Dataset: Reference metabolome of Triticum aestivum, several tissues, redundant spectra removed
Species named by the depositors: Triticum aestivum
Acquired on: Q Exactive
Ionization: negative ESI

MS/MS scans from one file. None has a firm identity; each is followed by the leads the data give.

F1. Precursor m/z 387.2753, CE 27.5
59.0138:999[C2H3O2-]
Assignment: Ion C21H39O6-, likely [M-H]- of C21H40O6; structure open. Confidence 0.74.

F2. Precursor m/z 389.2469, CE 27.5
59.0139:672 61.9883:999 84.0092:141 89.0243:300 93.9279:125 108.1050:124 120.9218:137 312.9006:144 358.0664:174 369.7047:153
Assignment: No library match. Tentative formulas, best first: C19H37N2O4S- (score 0.16, explains 55%). Fragments with one fitting formula: 89.0243 C3H5O3-, 84.0092 C3H2NO2-, 59.0139 C2H3O2-.

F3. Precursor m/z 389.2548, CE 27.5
57.0345:55[C3H5O-] 59.0138:174[C2H3O2-] 73.0294:999[C3H5O2-] 87.0450:41[C4H7O2-] 97.0658:40[C6H9O-] 137.0970:48[C9H13O-] 389.2549:770[C20H37O7- precursor]
Assignment: Best ion formula, uncertain: C20H37O7-. Confidence 0.89.

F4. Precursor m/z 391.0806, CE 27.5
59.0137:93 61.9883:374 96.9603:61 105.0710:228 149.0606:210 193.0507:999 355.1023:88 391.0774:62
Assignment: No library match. Tentative formulas, best first: C14H19N2O9S- (score 0.10, explains 82%). Fragments with one fitting formula: 105.0710 C8H9-, 59.0137 C2H3O2-.

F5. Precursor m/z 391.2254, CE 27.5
59.0139:46[C2H3O2-] 152.9958:150[C3H6O5P-] 255.2331:999[C16H31O2- loss of C3H5O4P] 391.2257:99[C19H36O6P- precursor]
Assignment: Ion C19H36O6P-, likely [M-H]- of C19H37O6P; structure open. Likely class: Glycerophospholipids. Confidence 0.83.
Ranked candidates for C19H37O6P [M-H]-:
  CPA(16:0/0:0), CCCCCCCCCCCCCCCC(=O)OCC1COP(=O)(O)O1 48%
  not listed 52%

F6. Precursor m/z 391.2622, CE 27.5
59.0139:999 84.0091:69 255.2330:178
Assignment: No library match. Tentative formulas, best first: C20H40O5P- (score 0.24, explains 64%). Fragments with one fitting formula: 84.0091 C3H2NO2-, 59.0139 C2H3O2-.

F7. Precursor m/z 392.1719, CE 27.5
59.0138:243[C2H3O2-] 102.0560:912[C4H8NO2-] 121.0287:49[C7H5O2-] 125.0607:95[C7H9O2-] 128.0352:261[C5H6NO3-] 146.0462:51[C5H8NO4-] 151.0763:51[C9H11O2-] 175.0762:41[C11H11O2-] 201.1286:96[C14H17O- loss of C6H9NO6] 201.1485:52[C11H21O3- loss of C9H5NO4] 203.1083:51[C13H15O2- loss of C7H11NO5] 204.1156:121[C13H16O2-•] 219.1387:159[C14H19O2- loss of C6H7NO5] 245.1177:46[C15H17O3- loss of C5H9NO4] 263.1287:44[C15H19O4- loss of C5H7NO3] 374.1624:94 392.1712:999[C20H26NO7- precursor]
Assignment: Tentatively CC(C=CC1(O)C(C)=CC(=O)CC1(C)C)=CC(=O)NC(CCC(=O)O)C(=O)O or a related isomer (C20H27NO7, [M-H]-). Likely class: Prenol lipids. Confidence 0.50.
Ranked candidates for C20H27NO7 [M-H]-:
  CC(C=CC1(O)C(C)=CC(=O)CC1(C)C)=CC(=O)NC(CCC(=O)O)C(=O)O 32%
  not listed 68%

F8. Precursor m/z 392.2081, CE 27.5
59.0138:51[C2H3O2-] 87.0087:999[C3H3O3-]
Assignment: Best ion formula, uncertain: C21H30NO6-. Confidence 0.80.

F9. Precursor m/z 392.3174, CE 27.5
59.0139:48[C2H3O2-] 130.0872:999[C6H12NO2-] 392.3172:579[C24H42NO3- precursor]
Assignment: Probably FA 18:2 amide of leucine, C24H43NO3, as [M-H]-. Confidence 0.78.

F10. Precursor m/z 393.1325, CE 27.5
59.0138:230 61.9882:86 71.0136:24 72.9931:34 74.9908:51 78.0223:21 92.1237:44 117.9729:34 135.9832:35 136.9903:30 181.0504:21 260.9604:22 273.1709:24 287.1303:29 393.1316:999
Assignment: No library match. Formula: undetermined. Fragments with one fitting formula: 72.9931 C2HO3-, 71.0136 C3H3O2-, 59.0138 C2H3O2-.

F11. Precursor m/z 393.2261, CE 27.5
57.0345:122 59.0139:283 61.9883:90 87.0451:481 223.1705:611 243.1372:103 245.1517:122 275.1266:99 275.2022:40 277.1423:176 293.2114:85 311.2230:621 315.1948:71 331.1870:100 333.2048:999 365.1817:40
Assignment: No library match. Formula: undetermined. Mass differences fit C2H4O2 to 333.2048. Fragments with one fitting formula: 87.0451 C4H7O2-, 59.0139 C2H3O2-, 57.0345 C3H5O-.

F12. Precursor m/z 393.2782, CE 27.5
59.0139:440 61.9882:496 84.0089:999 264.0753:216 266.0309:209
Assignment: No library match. Tentative formulas, best first: C19H41N2O4S- (score 0.12, explains 72%). Fragments with one fitting formula: 84.0089 C3H2NO2-, 59.0139 C2H3O2-.

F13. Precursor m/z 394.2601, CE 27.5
59.0136:208[C2H3O2-] 61.9882:999 107.8939:219 114.0197:225[C4H4NO3-] 120.8361:222 184.8563:228 254.9548:253
Assignment: Best ion formula, uncertain: C22H36NO5-. Confidence 0.89.

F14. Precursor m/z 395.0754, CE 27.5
96.9599:199 116.0502:43 123.0088:345 138.0322:524[C7H6O3-•] 153.0557:209[C8H9O3-] 166.9986:162 182.0220:539[C8H6O5-•] 197.0456:999[C9H9O5- loss of C6H11ClO5] 203.0830:66 241.0018:71 359.0987:156[C15H19O10- loss of HCl]
Assignment: [M+Cl]- of C15H20O10; probably Glucosyringic acid, COc1cc(C(=O)O)cc(OC)c1OC1OC(CO)C(O)C(O)C1O or a near isomer. Confidence 0.83.
Ranked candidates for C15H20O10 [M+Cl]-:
  Glucosyringic acid, COc1cc(C(=O)O)cc(OC)c1OC1OC(CO)C(O)C(O)C1O 21%
  not listed 79%

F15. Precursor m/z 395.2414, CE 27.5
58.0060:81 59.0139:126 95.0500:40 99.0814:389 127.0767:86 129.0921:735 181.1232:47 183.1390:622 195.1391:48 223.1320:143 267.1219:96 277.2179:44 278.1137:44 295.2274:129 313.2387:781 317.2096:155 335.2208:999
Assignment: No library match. Formula: undetermined. Mass differences fit C2H4O2 to 335.2208. Fragments with one fitting formula: 129.0921 C7H13O2-, 127.0767 C7H11O2-, 99.0814 C6H11O-, 59.0139 C2H3O2-.
